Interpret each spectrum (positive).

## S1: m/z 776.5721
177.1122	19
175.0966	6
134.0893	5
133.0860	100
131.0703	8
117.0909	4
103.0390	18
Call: Ion formula probably C38H82NO14+. Elutes at 463 s.
Possible structures for C38H78O14 [M+NH4]+ (probability): CCCCCCCCCCCCOCCOCCOCCOCCOCCOCCOCCOCCOCCOCCOCCOCCOCCO 33% | something else 67%
Fragment ions: 177.1122 C8H17O4+ | 175.0966 C8H15O4+ | 133.0860 C6H13O3+ | 131.0703 C6H11O3+ | 117.0909 C6H13O2+ | 103.0390 C4H7O3+

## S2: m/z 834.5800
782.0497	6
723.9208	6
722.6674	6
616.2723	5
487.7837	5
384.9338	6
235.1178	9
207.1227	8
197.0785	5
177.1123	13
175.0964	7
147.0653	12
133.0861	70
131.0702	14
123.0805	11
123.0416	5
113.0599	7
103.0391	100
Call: By mass alone: 147.0653 C6H11O4+, 133.0861 C6H13O3+, 131.0702 C6H11O3+, 123.0805 C8H11O+, 113.0599 C6H9O2+, 103.0391 C4H7O3+. Formula: undetermined. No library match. Elutes at 463 s.

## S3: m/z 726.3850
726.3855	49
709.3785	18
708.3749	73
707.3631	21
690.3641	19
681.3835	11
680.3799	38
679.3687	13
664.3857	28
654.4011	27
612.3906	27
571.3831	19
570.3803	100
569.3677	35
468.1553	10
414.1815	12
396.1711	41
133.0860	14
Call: Losses from the precursor: H2O to 708.3749, 2 H2O to 690.3641, CH2O2 to 680.3799. By mass alone: 133.0860 C6H13O3+. Formula: undetermined. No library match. Elutes at 464 s.

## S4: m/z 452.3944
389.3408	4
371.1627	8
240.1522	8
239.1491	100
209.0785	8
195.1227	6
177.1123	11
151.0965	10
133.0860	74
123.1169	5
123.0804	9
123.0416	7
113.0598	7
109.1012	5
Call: Likely formula C24H50O6 ([M+NH4]+, ion C24H54NO6+). Elutes at 470 s.
Possible structures for C24H50O6 [M+NH4]+ (probability): CCCCCCCCCCCCCCOCCOCCOCCOCCOCCO 30% | CCCCCCCCCCCCC(C)OCCOCCOCCOCCOCCO (in silico) 5% | something else 65%
Fragment ions: 239.1491 C10H23O6+ | 195.1227 C8H19O5+ | 151.0965 C6H15O4+ | 123.1169 C9H15+ | 123.0804 C8H11O+ | 113.0598 C6H9O2+ | 109.1012 C8H13+

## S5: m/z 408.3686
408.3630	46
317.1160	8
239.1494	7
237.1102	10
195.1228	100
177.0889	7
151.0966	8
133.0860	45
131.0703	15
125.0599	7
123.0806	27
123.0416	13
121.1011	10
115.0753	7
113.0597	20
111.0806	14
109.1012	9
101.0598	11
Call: Tentatively 2-[2-[2-(2-tetradecoxyethoxy)ethoxy]ethoxy]ethanol, CCCCCCCCCCCCCCOCCOCCOCCOCCO or a related isomer (C22H46O5, [M+NH4]+). Elutes at 471 s.
Possible structures for C22H46O5 [M+NH4]+ (probability): 2-[2-[2-(2-tetradecoxyethoxy)ethoxy]ethoxy]ethanol, CCCCCCCCCCCCCCOCCOCCOCCOCCO 66% | something else 34%
Fragment ions: 195.1228 C8H19O5+ | 151.0966 C6H15O4+ | 131.0703 C6H11O3+ | 125.0599 C7H9O2+ | 123.0806 C8H11O+ | 121.1011 C9H13+ | 115.0753 C6H11O2+ | 113.0597 C6H9O2+ | 111.0806 C7H11O+ | 109.1012 C8H13+ | 101.0598 C5H9O2+

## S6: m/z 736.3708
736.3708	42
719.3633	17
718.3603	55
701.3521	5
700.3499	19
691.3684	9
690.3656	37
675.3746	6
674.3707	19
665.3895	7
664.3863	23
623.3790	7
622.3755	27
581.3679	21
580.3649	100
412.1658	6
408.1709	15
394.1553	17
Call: Likely formula C42H49N5O7 ([M+H]+, ion C42H50N5O7+). Elutes at 472 s.
Fragment ions: 736.3708 C42H50N5O7+ precursor | 718.3603 C42H48N5O6+ (H2O lost) | 700.3499 C42H46N5O5+ (2 H2O lost) | 690.3656 C41H48N5O5+ (CH2O2 lost) | 674.3707 C41H48N5O4+ (CH2O3 lost) | 664.3863 C40H50N5O4+ (C2O3 lost) | 622.3755 C38H48N5O3+ | 580.3649 C36H46N5O2+ | 412.1658 C25H22N3O3+ | 408.1709 C26H22N3O2+ | 394.1553 C25H20N3O2+

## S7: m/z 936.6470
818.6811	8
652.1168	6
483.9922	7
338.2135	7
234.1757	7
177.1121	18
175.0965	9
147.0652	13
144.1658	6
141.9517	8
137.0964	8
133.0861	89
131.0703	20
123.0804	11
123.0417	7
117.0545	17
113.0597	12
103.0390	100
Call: By mass alone: 147.0652 C6H11O4+, 137.0964 C9H13O+, 133.0861 C6H13O3+, 131.0703 C6H11O3+, 123.0804 C8H11O+, 117.0545 C5H9O3+, 113.0597 C6H9O2+, 103.0390 C4H7O3+. Formula: undetermined. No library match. Elutes at 474 s.

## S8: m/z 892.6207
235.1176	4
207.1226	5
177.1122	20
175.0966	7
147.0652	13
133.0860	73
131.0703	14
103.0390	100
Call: Ion formula probably C43H90NO17+. Elutes at 475 s.
Fragment ions: 235.1176 C10H19O6+ | 207.1226 C9H19O5+ | 177.1122 C8H17O4+ | 175.0966 C8H15O4+ | 147.0652 C6H11O4+ | 133.0860 C6H13O3+ | 131.0703 C6H11O3+ | 103.0390 C4H7O3+

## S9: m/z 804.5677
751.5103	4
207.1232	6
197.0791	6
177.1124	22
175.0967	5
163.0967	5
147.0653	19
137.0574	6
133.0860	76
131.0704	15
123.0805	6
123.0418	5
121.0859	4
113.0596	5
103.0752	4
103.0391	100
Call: Likely formula C39H78O15 ([M+NH4]+, ion C39H82NO15+). Elutes at 477 s.
Possible structures for C39H78O15 [M+NH4]+ (probability): CCCCCCCCCCCCCOCCOCCOCCOCCOCCOCCOCCOCCOCCOCCOCCOCCOCC(=O)O 10% | CCCCCCCCCOCCOCCOCCOCCOCCOCCOCCOCCOCCOCCOCCOCCOCC(=O)OC(C)(C)C (in silico) 3% | something else 87%
Fragment ions: 207.1232 C9H19O5+ | 177.1124 C8H17O4+ | 175.0967 C8H15O4+ | 163.0967 C7H15O4+ | 147.0653 C6H11O4+ | 133.0860 C6H13O3+ | 131.0704 C6H11O3+ | 123.0805 C8H11O+ | 121.0859 C5H13O3+ | 113.0596 C6H9O2+ | 103.0752 C5H11O2+ | 103.0391 C4H7O3+

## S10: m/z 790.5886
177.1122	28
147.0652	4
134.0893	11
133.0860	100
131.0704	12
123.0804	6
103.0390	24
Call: Ion formula probably C39H84NO14+. This spectrum alone may not be enough to confirm it. Elutes at 477 s.
Possible structures for C39H80O14 [M+NH4]+ (probability): CCCCCCCCCCCCCOCCOCCOCCOCCOCCOCCOCCOCCOCCOCCOCCOCCOCCO 22% | CC(C)CCCCCCCCCCOCCOCCOCCOCCOCCOCCOCCOCCOCCOCCOCCOCCOCCO 3% | something else 75%
Fragment ions: 177.1122 C8H17O4+ | 147.0652 C6H11O4+ | 133.0860 C6H13O3+ | 131.0704 C6H11O3+ | 123.0804 C8H11O+ | 103.0390 C4H7O3+

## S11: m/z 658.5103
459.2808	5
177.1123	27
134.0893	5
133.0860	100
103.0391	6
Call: Likely formula C33H68O11 ([M+NH4]+, ion C33H72NO11+). Elutes at 480 s.
Possible structures for C33H68O11 [M+NH4]+ (probability): CCCCCCCCCCCC(C)OCCOCCOCCOCCOCCOCCOCCOCCOCCOCCO 15% | C13-Alcohol-10-ethoxylate, CCCCCCCCCCCCCOCCOCCOCCOCCOCCOCCOCCOCCOCCOCCO 10% | something else 75%
Fragment ions: 459.2808 C20H43O11+ | 177.1123 C8H17O4+ | 133.0860 C6H13O3+ | 103.0391 C4H7O3+

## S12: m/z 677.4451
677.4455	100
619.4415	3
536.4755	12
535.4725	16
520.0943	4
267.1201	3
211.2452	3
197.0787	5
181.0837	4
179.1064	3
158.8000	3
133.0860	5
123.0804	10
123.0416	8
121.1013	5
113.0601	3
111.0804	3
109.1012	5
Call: Likely formula C33H66O12 ([M+Na]+, ion C33H66NaO12+). Another ion of the same compound would help confirm this. Elutes at 481 s.
Fragment ions: 677.4455 C33H66NaO12+ precursor | 197.0787 C8H14NaO4+ | 181.0837 C8H14NaO3+ | 179.1064 C11H15O2+ | 133.0860 C6H13O3+ | 123.0804 C8H11O+ | 123.0416 C5H8NaO2+ | 121.1013 C9H13+ | 113.0601 C6H9O2+ | 111.0804 C7H11O+ | 109.1012 C8H13+

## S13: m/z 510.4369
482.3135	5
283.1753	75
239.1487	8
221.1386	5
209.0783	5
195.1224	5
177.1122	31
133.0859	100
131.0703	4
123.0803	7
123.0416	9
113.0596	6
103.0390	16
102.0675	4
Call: Likely formula C27H56O7 ([M+NH4]+, ion C27H60NO7+). Elutes at 484 s.
Possible structures for C27H56O7 [M+NH4]+ (probability): CCCCCCCCCCCCCCCOCCOCCOCCOCCOCCOCCO 33% | CCCCCCCCCCCCCC(C)OCCOCCOCCOCCOCCOCCO (in silico) 6% | something else 61%
Fragment ions: 283.1753 C12H27O7+ | 239.1487 C10H23O6+ | 195.1224 C8H19O5+ | 131.0703 C6H11O3+ | 123.0803 C8H11O+ | 113.0596 C6H9O2+ | 103.0390 C4H7O3+

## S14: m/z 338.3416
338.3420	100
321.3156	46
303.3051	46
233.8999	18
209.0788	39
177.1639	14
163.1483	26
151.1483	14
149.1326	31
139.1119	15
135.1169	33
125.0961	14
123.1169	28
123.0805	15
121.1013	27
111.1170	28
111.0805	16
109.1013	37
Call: Tentatively the lipid FA 22:1 amide (C22H43NO, [M+H]+). Elutes at 484 s.
Fragment ions: 338.3420 C22H44NO+ precursor | 321.3156 C22H41O+ (NH3 lost) | 303.3051 C22H39+ (H2O + NH3 lost) | 177.1639 C13H21+ | 163.1483 C12H19+ | 151.1483 C11H19+ | 149.1326 C11H17+ | 139.1119 C9H15O+ | 135.1169 C10H15+ | 125.0961 C8H13O+ | 123.1169 C9H15+ | 123.0805 C8H11O+ | 121.1013 C9H13+ | 111.1170 C8H15+ | 111.0805 C7H11O+ | 109.1013 C8H13+

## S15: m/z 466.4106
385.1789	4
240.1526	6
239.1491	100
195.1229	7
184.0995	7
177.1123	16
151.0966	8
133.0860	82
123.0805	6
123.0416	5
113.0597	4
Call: Ion formula probably C25H56NO6+. Elutes at 485 s.
Possible structures for C25H52O6 [M+NH4]+ (probability): CCCCCCCCCCCCCCCOCCOCCOCCOCCOCCO 22% | CCCCCCCCCCCCCC(C)OCCOCCOCCOCCOCCO (in silico) 3% | something else 75%
Fragment ions: 239.1491 C10H23O6+ | 195.1229 C8H19O5+ | 151.0966 C6H15O4+ | 123.0805 C8H11O+ | 113.0597 C6H9O2+

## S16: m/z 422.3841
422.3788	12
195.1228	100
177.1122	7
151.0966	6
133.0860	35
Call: Likely formula C23H48O5 ([M+NH4]+, ion C23H52NO5+). Elutes at 486 s.
Possible structures for C23H48O5 [M+NH4]+ (probability): 2-[2-[2-(2-pentadecoxyethoxy)ethoxy]ethoxy]ethanol, CCCCCCCCCCCCCCCOCCOCCOCCOCCO 48% | something else 52%
Fragment ions: 195.1228 C8H19O5+ | 151.0966 C6H15O4+

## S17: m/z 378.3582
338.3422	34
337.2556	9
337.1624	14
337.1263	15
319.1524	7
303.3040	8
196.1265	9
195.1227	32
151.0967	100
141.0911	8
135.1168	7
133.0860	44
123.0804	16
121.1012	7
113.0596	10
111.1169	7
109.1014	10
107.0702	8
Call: Tentatively 2-[2-(2-pentadecoxyethoxy)ethoxy]ethanol, CCCCCCCCCCCCCCCOCCOCCOCCO or a related isomer (C21H44O4, [M+NH4]+). Elutes at 486 s.
Possible structures for C21H44O4 [M+NH4]+ (probability): 2-[2-(2-pentadecoxyethoxy)ethoxy]ethanol, CCCCCCCCCCCCCCCOCCOCCOCCO 54% | something else 46%
Fragment ions: 151.0967 C6H15O4+ | 141.0911 C8H13O2+ | 135.1168 C10H15+ | 123.0804 C8H11O+ | 121.1012 C9H13+ | 113.0596 C6H9O2+ | 111.1169 C8H15+ | 109.1014 C8H13+ | 107.0702 C4H11O3+

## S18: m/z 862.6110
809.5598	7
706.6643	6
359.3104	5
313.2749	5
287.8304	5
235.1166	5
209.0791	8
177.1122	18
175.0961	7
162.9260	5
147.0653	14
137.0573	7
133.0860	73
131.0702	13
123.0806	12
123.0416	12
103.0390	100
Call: Ion formula probably C45H85N2O13+. What was isolated is the M+1 isotope of that ion. Elutes at 488 s.

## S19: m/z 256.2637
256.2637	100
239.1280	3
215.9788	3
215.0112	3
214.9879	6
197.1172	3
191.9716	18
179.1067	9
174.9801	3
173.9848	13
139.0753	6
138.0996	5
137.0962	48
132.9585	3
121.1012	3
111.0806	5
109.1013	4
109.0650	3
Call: Ion formula probably C16H34NO+. May be an in-source fragment. Elutes at 490 s.

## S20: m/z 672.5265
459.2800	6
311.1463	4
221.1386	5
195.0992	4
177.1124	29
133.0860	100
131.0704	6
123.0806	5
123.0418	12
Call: Ion formula probably C34H74NO11+. Elutes at 493 s.
Possible structures for C34H70O11 [M+NH4]+ (probability): CCCCCCCCCCCCCCOCCOCCOCCOCCOCCOCCOCCOCCOCCOCCO 10% | something else 90%
Fragment ions: 459.2800 C20H43O11+ | 221.1386 C10H21O5+ | 177.1124 C8H17O4+ | 133.0860 C6H13O3+ | 131.0704 C6H11O3+ | 123.0806 C8H11O+

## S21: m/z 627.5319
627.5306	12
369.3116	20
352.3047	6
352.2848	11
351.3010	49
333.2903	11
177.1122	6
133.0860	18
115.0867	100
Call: Likely formula C36H70N2O6 ([M+H]+, ion C36H71N2O6+). Likely class: Carboxylic acids and derivatives. Elutes at 494 s.
Fragment ions: 627.5306 C36H71N2O6+ precursor | 369.3116 C21H41N2O3+ | 352.2848 C21H38NO3+ | 351.3010 C21H39N2O2+ | 333.2903 C21H37N2O+ | 115.0867 C5H11N2O+

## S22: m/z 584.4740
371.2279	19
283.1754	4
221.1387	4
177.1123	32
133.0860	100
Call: Ion formula probably C30H66NO9+. Likely class: Organooxygen compounds. Elutes at 494 s.
Possible structures for C30H62O9 [M+NH4]+ (probability): CCCCCCCCCCCCCCOCCOCCOCCOCCOCCOCCOCCOCCO 47% | something else 53%
Fragment ions: 371.2279 C16H35O9+ | 283.1754 C12H27O7+ | 221.1387 C10H21O5+ | 177.1123 C8H17O4+ | 133.0860 C6H13O3+

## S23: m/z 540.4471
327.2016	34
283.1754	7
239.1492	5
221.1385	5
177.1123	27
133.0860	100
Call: Tentatively CCCCCCCCCCCCCCOCCOCCOCCOCCOCCOCCOCCO or a related isomer (C28H58O8, [M+NH4]+). Likely class: Organooxygen compounds. Elutes at 496 s.
Possible structures for C28H58O8 [M+NH4]+ (probability): CCCCCCCCCCCCCCOCCOCCOCCOCCOCCOCCOCCO 51% | CCCCCCCCCCCCC(C)OCCOCCOCCOCCOCCOCCOCCO (in silico) 3% | something else 46%
Fragment ions: 327.2016 C14H31O8+ | 283.1754 C12H27O7+ | 239.1492 C10H23O6+

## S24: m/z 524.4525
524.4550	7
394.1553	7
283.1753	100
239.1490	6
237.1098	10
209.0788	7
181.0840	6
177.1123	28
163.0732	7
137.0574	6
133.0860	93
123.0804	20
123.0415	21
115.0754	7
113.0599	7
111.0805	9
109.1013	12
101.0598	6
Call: Ion formula probably C28H62NO7+. Elutes at 497 s.
Possible structures for C28H58O7 [M+NH4]+ (probability): CCCCCCCCCCCCCCCCOCCOCCOCCOCCOCCOCCO 37% | CCCCCCCCCCCCCCC(C)OCCOCCOCCOCCOCCOCCO (in silico) 3% | something else 60%
Fragment ions: 524.4550 C28H62NO7+ precursor | 283.1753 C12H27O7+ | 239.1490 C10H23O6+ | 123.0804 C8H11O+ | 115.0754 C6H11O2+ | 113.0599 C6H9O2+ | 111.0805 C7H11O+ | 109.1013 C8H13+ | 101.0598 C5H9O2+

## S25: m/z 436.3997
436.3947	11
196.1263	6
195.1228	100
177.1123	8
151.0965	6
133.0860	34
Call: Tentatively 2-[2-[2-(2-hexadecoxyethoxy)ethoxy]ethoxy]ethanol, CCCCCCCCCCCCCCCCOCCOCCOCCOCCO or a related isomer (C24H50O5, [M+NH4]+). Likely class: Organooxygen compounds. Elutes at 498 s.
Possible structures for C24H50O5 [M+NH4]+ (probability): 2-[2-[2-(2-hexadecoxyethoxy)ethoxy]ethoxy]ethanol, CCCCCCCCCCCCCCCCOCCOCCOCCOCCO 69% | something else 31%
Fragment ions: 436.3947 C24H54NO5+ precursor | 195.1228 C8H19O5+ | 151.0965 C6H15O4+

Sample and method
Sample origin: Pedobacter sp. CF074
MS platform: Q Exactive
Medium: R2A
Material: culture supernatant
Method: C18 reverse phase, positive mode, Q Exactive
Strain: Pedobacter sp. CF074
Extract: methanol-water (1:1)
Dataset: Populus trees 153 microbial isolates
